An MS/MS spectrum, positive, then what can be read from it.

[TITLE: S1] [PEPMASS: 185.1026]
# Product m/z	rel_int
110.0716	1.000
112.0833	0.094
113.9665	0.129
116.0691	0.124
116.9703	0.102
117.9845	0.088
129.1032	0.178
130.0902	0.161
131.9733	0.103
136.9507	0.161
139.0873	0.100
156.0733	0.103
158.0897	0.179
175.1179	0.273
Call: Losses from the precursor: C2H5NO2 to 110.0716. Fragments with one fitting formula: 139.0873 C7H11N2O+. Elutes at 0.8 min.

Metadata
Organism or sample type: Staphylococcus aureus
MS platform: maXis
Study design: Monocultures and cocultures of the skin bacteria Cutibacterium acnes and Staphylococcus aureus were grown anaerobically in BHI medium with XAD16 resin. The study asks how coculture changes the secreted metabolite profile compared with monocultures and medium controls.
Material: culture XAD16 extract
Extract: methanol-water (4:1)
Method: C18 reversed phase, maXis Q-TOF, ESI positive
Setting: anaerobic
Medium: BHI with XAD16
Treatment: monoculture
Strain: JE2
Title: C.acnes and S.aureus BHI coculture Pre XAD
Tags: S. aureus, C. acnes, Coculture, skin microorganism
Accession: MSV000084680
